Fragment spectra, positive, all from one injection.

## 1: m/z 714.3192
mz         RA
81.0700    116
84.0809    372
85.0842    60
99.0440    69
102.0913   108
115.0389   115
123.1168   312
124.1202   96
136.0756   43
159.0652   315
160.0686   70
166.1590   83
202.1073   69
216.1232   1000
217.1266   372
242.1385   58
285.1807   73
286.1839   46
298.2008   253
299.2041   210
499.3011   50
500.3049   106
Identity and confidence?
Fragments with one fitting formula: 166.1590 C11H20N+, 159.0652 C7H11O4+, 123.1168 C9H15+, 115.0389 C5H7O3+, 102.0913 C5H12NO+, 99.0440 C5H7O2+, 84.0809 C5H10N+, 81.0700 C6H9+. Possible markers: 84.0809 (lysine or pipecolate immonium). Elutes at 2.4 min.

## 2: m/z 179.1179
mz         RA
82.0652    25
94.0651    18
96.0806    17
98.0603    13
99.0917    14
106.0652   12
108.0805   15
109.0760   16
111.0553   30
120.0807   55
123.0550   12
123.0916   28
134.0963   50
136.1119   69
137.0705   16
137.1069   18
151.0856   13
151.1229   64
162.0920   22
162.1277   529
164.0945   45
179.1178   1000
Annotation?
Ion formula C10H15N2O+; adduct and structure open. Elutes at 2.2 min.

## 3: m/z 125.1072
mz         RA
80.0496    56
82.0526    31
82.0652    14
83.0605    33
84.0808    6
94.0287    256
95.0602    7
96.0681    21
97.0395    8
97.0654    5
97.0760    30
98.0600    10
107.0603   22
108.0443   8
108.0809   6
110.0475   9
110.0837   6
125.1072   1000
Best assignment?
Ion formula C7H13N2+; adduct and structure open. Elutes at 0.7 min.

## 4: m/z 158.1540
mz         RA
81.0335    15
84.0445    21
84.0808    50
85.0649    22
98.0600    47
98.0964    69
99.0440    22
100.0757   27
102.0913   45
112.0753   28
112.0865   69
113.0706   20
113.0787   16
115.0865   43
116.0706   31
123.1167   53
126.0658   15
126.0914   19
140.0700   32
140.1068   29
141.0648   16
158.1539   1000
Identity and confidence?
Tentative composition C9H20NO+. Elutes at 0.4 min.

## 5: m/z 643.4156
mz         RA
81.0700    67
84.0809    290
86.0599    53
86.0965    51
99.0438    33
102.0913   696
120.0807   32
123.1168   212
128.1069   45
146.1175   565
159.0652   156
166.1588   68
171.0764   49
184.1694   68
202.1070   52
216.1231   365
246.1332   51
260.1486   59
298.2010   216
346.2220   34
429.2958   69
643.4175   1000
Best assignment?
Tentative composition C33H59N2O10+. Elutes at 2.1 min.
Assigned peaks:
  81.0700: C6H9+
  84.0809: C5H10N+
  86.0599: C4H8NO+
  86.0965: C5H12N+
  99.0438: C5H7O2+
  102.0913: C5H12NO+
  120.0807: C8H10N+
  123.1168: C9H15+
  128.1069: C7H14NO+
  146.1175: C7H16NO2+
  159.0652: C7H11O4+
  166.1588: C11H20N+
  171.0764: C7H11N2O3+
  184.1694: C11H22NO+
  202.1070: C9H16NO4+
  216.1231: C10H18NO4+
  246.1332: C11H20NO5+
  260.1486: C12H22NO5+
  298.2010: C16H28NO4+
  346.2220: C17H32NO6+
  429.2958: C22H41N2O6+
  643.4175: C33H59N2O10+ (precursor)

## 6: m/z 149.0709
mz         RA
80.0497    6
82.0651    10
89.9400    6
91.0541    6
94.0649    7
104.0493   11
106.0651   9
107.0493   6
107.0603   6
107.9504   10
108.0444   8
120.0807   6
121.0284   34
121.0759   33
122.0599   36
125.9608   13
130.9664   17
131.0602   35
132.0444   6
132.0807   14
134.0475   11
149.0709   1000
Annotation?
Ion C8H9N2O+, likely [M+H]+ of C8H8N2O; structure open. Elutes at 0.8 min.
Possible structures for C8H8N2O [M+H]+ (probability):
  7-methyl-3,5-dihydrocyclopenta[d]pyrimidin-4-one, CC1=CCc2c1nc[nH]c2=O: 0.14
  7-methyl-1H-pyrrolo[3,2-b]pyridin-2-ol, Cc1ccnc2cc(O)[nH]c12: 0.09
  6-methyl-1H-indazol-5-ol, Cc1cc2[nH]ncc2cc1O: 0.05
  something else: 0.72
Assigned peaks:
  80.0497: C5H6N+ (C3H3NO lost)
  82.0651: C5H8N+ (C3HNO lost)
  91.0541: C7H7+ (CH2N2O lost)
  94.0649: C6H8N+ (C2HNO lost)
  104.0493: C7H6N+ (CH3NO lost)
  106.0651: C7H8N+ (HNCO lost)
  107.0493: C7H7O+ (CH2N2 lost)
  107.0603: C6H7N2+ (C2H2O lost)
  108.0444: C6H6NO+ (C2H3N lost)
  121.0759: C7H9N2+ (CO lost)
  122.0599: C7H8NO+ (HCN lost)
  131.0602: C8H7N2+ (H2O lost)
  132.0444: C8H6NO+ (NH3 lost)
  134.0475: C7H6N2O+•
  149.0709: C8H9N2O+ (precursor)

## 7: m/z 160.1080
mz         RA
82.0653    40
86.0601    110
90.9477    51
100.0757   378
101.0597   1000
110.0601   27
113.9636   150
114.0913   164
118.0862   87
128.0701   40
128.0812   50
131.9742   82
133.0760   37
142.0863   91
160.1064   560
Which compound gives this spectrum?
Tentative formulas, best first: C6H14N3O2+ (69% of fragment height). If right, neutral C6H13N3O2, [M+H]+. Assuming C6H14N3O2+: peaks explained: 128.0812 C5H10N3O+, 118.0862 C5H12NO2+, 101.0597 C5H9O2+, 100.0757 C5H10NO+, 86.0601 C4H8NO+, 82.0653 C5H8N+. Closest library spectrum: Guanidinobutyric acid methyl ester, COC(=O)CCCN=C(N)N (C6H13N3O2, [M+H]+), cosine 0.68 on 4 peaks; too weak to name it. Elutes at 0.5 min.

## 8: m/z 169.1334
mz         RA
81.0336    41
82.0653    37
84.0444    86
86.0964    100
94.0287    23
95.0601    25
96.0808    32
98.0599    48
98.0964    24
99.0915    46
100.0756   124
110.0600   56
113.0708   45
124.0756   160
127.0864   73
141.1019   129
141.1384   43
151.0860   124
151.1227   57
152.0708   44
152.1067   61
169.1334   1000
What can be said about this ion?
Ion C9H17N2O+, likely [M+H]+ of C9H16N2O; structure open. Elutes at 0.9 min.
Assigned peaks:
  81.0336: C5H5O+ (C4H12N2 lost)
  82.0653: C5H8N+ (C4H9NO lost)
  84.0444: C4H6NO+ (C5H11N lost)
  86.0964: C5H12N+ (C4H5NO lost)
  95.0601: C5H7N2+ (C4H10O lost)
  96.0808: C6H10N+ (C3H7NO lost)
  98.0599: C5H8NO+ (C4H9N lost)
  98.0964: C6H12N+ (C3H5NO lost)
  99.0915: C5H11N2+ (C4H6O lost)
  100.0756: C5H10NO+ (C4H7N lost)
  110.0600: C6H8NO+ (C3H9N lost)
  113.0708: C5H9N2O+ (C4H8 lost)
  124.0756: C7H10NO+ (C2H7N lost)
  127.0864: C6H11N2O+ (C3H6 lost)
  141.1019: C7H13N2O+ (C2H4 lost)
  141.1384: C8H17N2+ (CO lost)
  151.1227: C9H15N2+ (H2O lost)
  152.1067: C9H14NO+ (NH3 lost)
  169.1334: C9H17N2O+ (precursor)

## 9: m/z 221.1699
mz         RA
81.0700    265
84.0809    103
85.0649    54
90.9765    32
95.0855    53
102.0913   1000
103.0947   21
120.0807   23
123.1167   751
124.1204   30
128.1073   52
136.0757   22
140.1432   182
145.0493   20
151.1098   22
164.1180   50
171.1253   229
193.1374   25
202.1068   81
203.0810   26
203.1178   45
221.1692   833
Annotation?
Fragments with one fitting formula: 102.0913 C5H12NO+. Elutes at 1.4 min.

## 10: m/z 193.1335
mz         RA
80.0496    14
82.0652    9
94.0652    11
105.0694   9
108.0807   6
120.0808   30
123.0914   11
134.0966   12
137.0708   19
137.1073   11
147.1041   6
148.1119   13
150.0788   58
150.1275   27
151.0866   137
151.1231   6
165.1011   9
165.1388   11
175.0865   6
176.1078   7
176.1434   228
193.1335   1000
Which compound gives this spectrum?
Ion C11H17N2O+, likely [M+H]+ of C11H16N2O; structure open. Elutes at 2.5 min.
Possible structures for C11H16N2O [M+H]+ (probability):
  Le-pyrrolopyrazine B, CC(C)Cc1ncc2n(c1=O)CCC2: 0.20
  3-propan-2-yl-3,4,6,7-tetrahydro-1H-quinoxalin-2-one, CC(C)C1NC2=CCCC=C2NC1=O: 0.03
  something else: 0.77
Assigned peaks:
  80.0496: C5H6N+ (C6H11NO lost)
  94.0652: C6H8N+ (C5H9NO lost)
  120.0808: C8H10N+ (C3H7NO lost)
  123.0914: C7H11N2+ (C4H6O lost)
  134.0966: C9H12N+ (C2H5NO lost)
  137.0708: C7H9N2O+ (C4H8 lost)
  137.1073: C8H13N2+ (C3H4O lost)
  148.1119: C10H14N+ (CH3NO lost)
  150.0788: C8H10N2O+•
  150.1275: C10H16N+ (HNCO lost)
  151.0866: C8H11N2O+ (C3H6 lost)
  165.1388: C10H17N2+ (CO lost)
  193.1335: C11H17N2O+ (precursor)

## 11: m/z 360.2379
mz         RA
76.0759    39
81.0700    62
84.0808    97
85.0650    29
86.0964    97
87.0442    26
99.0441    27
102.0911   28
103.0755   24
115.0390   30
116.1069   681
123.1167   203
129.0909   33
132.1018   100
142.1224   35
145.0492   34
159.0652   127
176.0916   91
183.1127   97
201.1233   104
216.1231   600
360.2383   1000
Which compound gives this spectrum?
Tentative composition C18H34NO6+. Elutes at 1.7 min.
Assigned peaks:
  76.0759: C3H10NO+
  81.0700: C6H9+
  84.0808: C5H10N+
  85.0650: C5H9O+
  86.0964: C5H12N+
  102.0911: C5H12NO+
  115.0390: C5H7O3+
  116.1069: C6H14NO+
  123.1167: C9H15+
  129.0909: C7H13O2+
  132.1018: C6H14NO2+
  142.1224: C8H16NO+
  145.0492: C6H9O4+
  159.0652: C7H11O4+
  176.0916: C7H14NO4+ (C11H20O2 lost)
  216.1231: C10H18NO4+ (C8H16O2 lost)
  360.2383: C18H34NO6+ (precursor)

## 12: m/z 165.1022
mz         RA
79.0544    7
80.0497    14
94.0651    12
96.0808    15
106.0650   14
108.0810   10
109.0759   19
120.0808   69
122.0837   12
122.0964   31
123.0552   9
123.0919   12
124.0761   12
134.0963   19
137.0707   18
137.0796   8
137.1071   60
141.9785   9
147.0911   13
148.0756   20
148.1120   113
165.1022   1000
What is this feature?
Ion formula C9H13N2O+; adduct and structure open. Elutes at 1.4 min.
Assigned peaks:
  79.0544: C6H7+ (C3H6N2O lost)
  80.0497: C5H6N+ (C4H7NO lost)
  94.0651: C6H8N+ (C3H5NO lost)
  96.0808: C6H10N+ (C3H3NO lost)
  106.0650: C7H8N+ (C2H5NO lost)
  108.0810: C7H10N+ (C2H3NO lost)
  109.0759: C6H9N2+ (C3H4O lost)
  120.0808: C8H10N+ (CH3NO lost)
  122.0964: C8H12N+ (HNCO lost)
  123.0552: C6H7N2O+ (C3H6 lost)
  123.0919: C7H11N2+ (C2H2O lost)
  124.0761: C7H10NO+ (C2H3N lost)
  137.0707: C7H9N2O+ (C2H4 lost)
  137.1071: C8H13N2+ (CO lost)
  147.0911: C9H11N2+ (H2O lost)
  148.0756: C9H10NO+ (NH3 lost)
  165.1022: C9H13N2O+ (precursor)

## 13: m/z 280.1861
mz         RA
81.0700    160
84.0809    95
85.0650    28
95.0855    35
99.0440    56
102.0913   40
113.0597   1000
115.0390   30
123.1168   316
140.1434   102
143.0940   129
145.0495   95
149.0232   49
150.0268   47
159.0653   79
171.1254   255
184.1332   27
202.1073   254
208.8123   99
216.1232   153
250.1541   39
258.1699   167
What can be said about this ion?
Fragments with one fitting formula: 140.1434 C9H18N+, 123.1168 C9H15+, 84.0809 C5H10N+, 81.0700 C6H9+. Elutes at 2.4 min.

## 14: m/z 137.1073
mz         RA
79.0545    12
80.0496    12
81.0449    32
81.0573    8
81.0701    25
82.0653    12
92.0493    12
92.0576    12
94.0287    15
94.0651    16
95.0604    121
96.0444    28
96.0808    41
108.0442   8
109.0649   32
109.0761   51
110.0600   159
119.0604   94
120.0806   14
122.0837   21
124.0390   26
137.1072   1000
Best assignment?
Ion C8H13N2+, likely [M+H]+ of C8H12N2; structure open. Elutes at 1.1 min.

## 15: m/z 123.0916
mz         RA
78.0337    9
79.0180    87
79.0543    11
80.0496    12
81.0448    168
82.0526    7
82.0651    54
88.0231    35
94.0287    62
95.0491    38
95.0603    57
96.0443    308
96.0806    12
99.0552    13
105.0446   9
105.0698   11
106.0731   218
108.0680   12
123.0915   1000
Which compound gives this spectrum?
Tentative composition C7H11N2+. Elutes at 0.6 min.

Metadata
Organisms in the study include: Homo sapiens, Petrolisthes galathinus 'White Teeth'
Mass spectrometer: Q Exactive
Sample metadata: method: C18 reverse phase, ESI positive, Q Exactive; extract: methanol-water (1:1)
Title: phase2 1000 teeth
MassIVE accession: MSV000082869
